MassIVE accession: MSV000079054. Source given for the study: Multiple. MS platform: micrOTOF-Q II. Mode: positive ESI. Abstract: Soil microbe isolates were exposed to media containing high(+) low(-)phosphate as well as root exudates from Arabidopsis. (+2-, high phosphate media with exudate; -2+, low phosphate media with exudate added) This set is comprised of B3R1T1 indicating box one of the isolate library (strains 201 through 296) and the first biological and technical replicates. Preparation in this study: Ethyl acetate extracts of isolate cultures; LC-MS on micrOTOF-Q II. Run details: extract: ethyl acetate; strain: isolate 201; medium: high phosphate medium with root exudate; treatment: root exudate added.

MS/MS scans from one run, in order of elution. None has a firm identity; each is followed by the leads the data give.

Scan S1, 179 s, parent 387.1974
331.128 | 100 "C15H24O6P+ loss of C4H8";
175.015 | 64 "C6H8O4P+";
275.069 | 28 "C11H16O6P+";
231.080 | 19 "C10H16O4P+";
332.133 | 16;
227.046 | 9 "C10H12O4P+";
232.086 | 8;
193.032 | 7;
356.826 | 5;
308.884 | 4;
310.895 | 4;
282.881 | 4;
387.199 | 4;
354.907 | 3
Result: Best ion formula, uncertain: C19H32O6P+. (p = 0.66).
Ranked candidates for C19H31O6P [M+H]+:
18% CC(C)(C)c1ccc(OP2(=O)OCC(CO)(CO)CO2)c(C(C)(C)C)c1 (in silico)
82% something else

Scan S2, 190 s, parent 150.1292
150.128 | 100 "precursor";
135.104 | 75;
136.106 | 6;
120.077 | 6;
147.082 | 5;
134.096 | 3 "C9H12N+ loss of CH4"
Result: Best ion formula, uncertain: C10H16N+. (p = 0.90)

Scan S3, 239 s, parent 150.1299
150.129 | 100 "precursor";
135.104 | 54;
134.095 | 8 "C9H12N+ loss of CH4";
136.106 | 8;
120.078 | 2;
121.097 | 1
Result: Best ion formula, uncertain: C10H16N+. (p = 0.90)

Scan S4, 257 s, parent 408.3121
250.179 | 100 "C15H24NO2+";
178.121 | 46 "C11H16NO+";
266.175 | 33 "C15H24NO3+";
251.177 | 26;
164.105 | 17;
150.093 | 14 "C9H12NO+";
279.229 | 10 "C18H31O2+";
221.181 | 10;
192.137 | 8 "C12H18NO+";
206.163 | 8;
222.178 | 7;
406.320 | 7;
193.140 | 6;
355.231 | 6;
297.231 | 5
Result: Best ion formula, uncertain: C24H42NO4+. (p = 0.70)

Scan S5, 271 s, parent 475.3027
363.172 | 100 "C20H28O4P+";
401.225 | 70 "C24H34O3P+ loss of C4H10O";
307.111 | 54 "C16H20O4P+";
251.053 | 41;
308.107 | 25;
252.055 | 25;
473.397 | 23;
402.220 | 20;
419.236 | 20 "C24H36O4P+ loss of C4H8";
364.180 | 18;
472.387 | 17;
361.156 | 16 "C20H26O4P+";
472.257 | 16;
305.105 | 15;
451.256 | 14;
435.269 | 14 "C25H40O4P+ loss of C3H4"
Result: Ion C28H44O4P+, likely [M+H]+ of C28H43O4P; structure open. Likely class: Organic phosphoric acids and derivatives. This scan alone may not settle the call. (p = 0.83).
Ranked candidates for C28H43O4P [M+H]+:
47% bis(2,4-ditert-butylphenyl) hydrogen phosphate, CC(C)(C)c1ccc(OP(=O)(O)Oc2ccc(C(C)(C)C)cc2C(C)(C)C)c(C(C)(C)C)c1
53% something else

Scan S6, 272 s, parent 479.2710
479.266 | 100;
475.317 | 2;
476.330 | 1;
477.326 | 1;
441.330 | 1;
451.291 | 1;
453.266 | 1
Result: Best ion formula, uncertain: C28H41NaO3P+. Another ion of the same compound would help confirm this.

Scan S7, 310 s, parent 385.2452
273.121 | 100 "C11H21N4S2+";
385.243 | 92 "precursor";
160.996 | 49;
274.124 | 13;
275.115 | 7;
161.992 | 3;
162.989 | 3;
231.105 | 3;
382.339 | 3
Result: Ion C19H37N4S2+, likely [M+H]+ of C19H36N4S2; structure open. (p = 0.80).
Ranked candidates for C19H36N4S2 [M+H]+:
23% 4,6-bis(octylsulfanyl)-1,3,5-triazin-2-amine, CCCCCCCCSc1nc(N)nc(SCCCCCCCC)n1
9% 6-(dioctylamino)-1H-1,3,5-triazine-2,4-dithione, CCCCCCCCN(CCCCCCCC)c1nc(=S)[nH]c(=S)[nH]1
7% CCCCC(CC)CSc1nc(N)nc(SCC(CC)CCCC)n1 (in silico)
3% 6-[bis(2-ethylhexyl)amino]-1H-1,3,5-triazine-2,4-dithione, CCCCC(CC)CN(CC(CC)CCCC)c1nc(=S)[nH]c(=S)[nH]1
58% something else

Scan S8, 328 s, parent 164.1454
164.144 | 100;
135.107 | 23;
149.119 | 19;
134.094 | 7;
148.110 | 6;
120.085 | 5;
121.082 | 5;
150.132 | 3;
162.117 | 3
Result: Ion formula C11H18N+; adduct and structure open. This scan alone may not settle the call.

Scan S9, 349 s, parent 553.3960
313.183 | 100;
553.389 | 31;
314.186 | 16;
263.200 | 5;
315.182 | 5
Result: Best ion formula, uncertain: C30H58NaO5S+. This scan alone may not settle the call. (p = 0.73).
Ranked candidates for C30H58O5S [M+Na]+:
12% Didodecyl 3,3'-sulphinylbispropionate, CCCCCCCCCCCCOC(=O)CC[S+]([O-])CCC(=O)OCCCCCCCCCCCC
4% CCCCCCCCCCCCC(C(=O)OC)S(=O)C(CCCCCCCCCCCC)C(=O)OC (in silico)
84% something else

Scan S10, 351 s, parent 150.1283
150.129 | 100 "precursor";
135.104 | 53;
134.096 | 8 "C9H12N+ loss of CH4";
136.108 | 8;
120.080 | 2 "C8H10N+ loss of C2H6";
122.093 | 1
Result: Best ion formula, uncertain: C10H16N+. (p = 0.90)

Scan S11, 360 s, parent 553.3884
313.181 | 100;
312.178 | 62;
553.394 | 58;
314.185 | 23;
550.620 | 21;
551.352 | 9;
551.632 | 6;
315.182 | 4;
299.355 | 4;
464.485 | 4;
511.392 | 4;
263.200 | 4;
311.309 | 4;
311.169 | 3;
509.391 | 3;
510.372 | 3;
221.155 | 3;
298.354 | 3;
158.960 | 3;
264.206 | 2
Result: Ion C30H58NaO5S+, likely [M+Na]+ of C30H58O5S; structure open.

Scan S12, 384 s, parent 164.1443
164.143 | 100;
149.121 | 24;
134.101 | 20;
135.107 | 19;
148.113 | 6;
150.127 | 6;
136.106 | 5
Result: Ion formula C11H18N+; adduct and structure open. This scan alone may not settle the call.

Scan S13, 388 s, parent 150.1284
150.128 | 100 "precursor";
135.104 | 48;
134.097 | 9 "C9H12N+ loss of CH4";
136.107 | 6;
122.098 | 1
Result: Best ion formula, uncertain: C10H16N+. (p = 0.90)

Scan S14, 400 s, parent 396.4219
340.357 | 100 "C22H46NO+ loss of C4H8";
341.368 | 27;
394.342 | 26;
284.290 | 25;
393.205 | 17
Result: Best ion formula, uncertain: C26H54NO+. (p = 0.81).
Ranked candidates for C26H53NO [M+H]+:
25% N-butyldocosanamide, CCCCCCCCCCCCCCCCCCCCCC(=O)NCCCC
9% N-(2-methylpropyl)docosanamide, CCCCCCCCCCCCCCCCCCCCCC(=O)NCC(C)C
7% N-octyloctadecanamide, CCCCCCCCCCCCCCCCCC(=O)NCCCCCCCC
6% N-tert-butyldocosanamide, CCCCCCCCCCCCCCCCCCCCCC(=O)NC(C)(C)C
53% something else

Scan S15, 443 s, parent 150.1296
150.128 | 100 "precursor";
135.103 | 50;
134.097 | 9 "C9H12N+ loss of CH4";
136.108 | 5;
120.079 | 3 "C8H10N+ loss of C2H6";
148.109 | 1
Result: Best ion formula, uncertain: C10H16N+. This scan alone may not settle the call. (p = 0.78)

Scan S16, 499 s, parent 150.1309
150.129 | 100 "precursor";
135.104 | 56;
134.097 | 9 "C9H12N+ loss of CH4";
136.107 | 3;
120.079 | 2;
121.087 | 2;
148.110 | 1
Result: Best ion formula, uncertain: C10H16N+. (p = 0.90)

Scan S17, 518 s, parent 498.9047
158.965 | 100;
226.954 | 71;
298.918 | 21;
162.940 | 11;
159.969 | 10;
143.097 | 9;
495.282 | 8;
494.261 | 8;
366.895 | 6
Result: Reads as inorganic or metal-containing ion. (p = 0.80)
